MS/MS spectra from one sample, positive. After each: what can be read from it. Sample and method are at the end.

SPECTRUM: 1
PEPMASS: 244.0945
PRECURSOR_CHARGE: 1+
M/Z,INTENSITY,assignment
191.1067,100,C12H15O2+ (NNaO lost)
244.0946,97,C12H15NNaO3+ (precursor)
227.1280,94,
209.1174,36,
173.0962,31,C12H13O+ (H2NNaO2 lost)
155.0859,10,C12H11+ (H4NNaO3 lost)
163.1115,7,C11H15O+ (CNNaO2 lost)
145.1013,6,C11H13+ (CH2NNaO3 lost)
107.0492,6,C7H7O+ (C5H8NNaO2 lost)
181.1223,5,
126.1278,5,
226.1810,4,
Ion C12H15NNaO3+, likely [M+Na]+ of C12H15NO3; structure open. This ion alone may not settle the call. Confidence 0.89. It comes off at 5.8 min.

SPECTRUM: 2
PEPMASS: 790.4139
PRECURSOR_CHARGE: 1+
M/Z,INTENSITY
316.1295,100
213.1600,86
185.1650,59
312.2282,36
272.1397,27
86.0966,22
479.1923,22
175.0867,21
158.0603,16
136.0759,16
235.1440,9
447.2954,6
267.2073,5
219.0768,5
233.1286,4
Small ions: 136.0759 C8H10NO+, 86.0966 C5H12N+. No confident formula. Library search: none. It comes off at 5.9 min.

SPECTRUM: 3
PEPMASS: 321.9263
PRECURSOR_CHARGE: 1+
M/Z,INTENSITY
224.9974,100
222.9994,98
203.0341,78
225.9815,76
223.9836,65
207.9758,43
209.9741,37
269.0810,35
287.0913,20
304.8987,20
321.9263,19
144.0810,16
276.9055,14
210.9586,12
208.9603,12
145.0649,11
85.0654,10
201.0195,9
Mass differences fit CH3NO to 276.9055. No confident formula. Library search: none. It comes off at 6.0 min.

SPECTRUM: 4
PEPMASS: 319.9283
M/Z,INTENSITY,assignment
222.9994,100,C10H10BrN+•
223.9834,70,C10H9BrO+•
207.9758,32,C9H7BrN+ (CH5BrO lost)
319.9283,14,C10H12Br2NO+ (precursor)
208.9598,10,
302.9020,8,C10H9Br2O+ (NH3 lost)
274.9067,6,C9H9Br2+ (CH3NO lost)
144.0810,5,C10H10N+ (H2Br2O lost)
260.0647,4,
145.0648,4,C10H9O+ (H3Br2N lost)
Best ion formula, uncertain: C10H12Br2NO+. Confidence 0.74. It comes off at 6.0 min.

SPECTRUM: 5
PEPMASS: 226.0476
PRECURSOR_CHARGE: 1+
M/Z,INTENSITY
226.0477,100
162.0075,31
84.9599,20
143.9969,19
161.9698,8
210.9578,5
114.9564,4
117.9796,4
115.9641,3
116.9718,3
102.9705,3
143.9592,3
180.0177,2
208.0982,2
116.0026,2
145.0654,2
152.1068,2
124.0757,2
Likely calcium adduct ion: CaC4H14N2O6+. Confidence 0.59. It comes off at 6.0 min.

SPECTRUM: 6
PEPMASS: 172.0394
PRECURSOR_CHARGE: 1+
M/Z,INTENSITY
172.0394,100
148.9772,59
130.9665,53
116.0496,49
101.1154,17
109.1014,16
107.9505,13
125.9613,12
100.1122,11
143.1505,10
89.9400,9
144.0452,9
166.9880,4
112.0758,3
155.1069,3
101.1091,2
Best ion formula, uncertain: C10H6NO2+. This spectrum alone may not be enough to confirm it. Much of the strong signal is not assigned to this ion. It comes off at 6.0 min.

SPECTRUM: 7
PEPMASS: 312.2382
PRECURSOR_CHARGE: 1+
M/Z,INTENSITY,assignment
117.0911,100,C6H13O2+ (C8H21NO4 lost)
175.1330,38,
115.0755,33,C6H11O2+ (C8H23NO4 lost)
263.1859,25,C13H27O5+ (CH7NO lost)
97.0650,7,C6H9O+
Best ion formula, uncertain: C14H34NO6+. Confidence 0.61. It comes off at 6.1 min.

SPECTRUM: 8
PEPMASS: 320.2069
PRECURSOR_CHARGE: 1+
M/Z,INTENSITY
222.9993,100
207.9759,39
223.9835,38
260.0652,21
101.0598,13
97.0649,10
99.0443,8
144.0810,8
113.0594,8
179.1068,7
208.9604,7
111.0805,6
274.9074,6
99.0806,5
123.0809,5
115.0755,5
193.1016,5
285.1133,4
Ion formula C15H30NO6+; adduct and structure open. This scan alone may not settle the call. Much of the strong signal is not assigned to this ion. It comes off at 6.2 min.

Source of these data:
Source given for the study: environmental samples
MS platform: Q Exactive
Study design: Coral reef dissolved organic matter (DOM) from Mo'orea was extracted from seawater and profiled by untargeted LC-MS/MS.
Setting: coral reef, Mo'orea
Method: Q Exactive LC-MS/MS, PPL extract
Material: seawater DOM (PPL extract)
Dataset: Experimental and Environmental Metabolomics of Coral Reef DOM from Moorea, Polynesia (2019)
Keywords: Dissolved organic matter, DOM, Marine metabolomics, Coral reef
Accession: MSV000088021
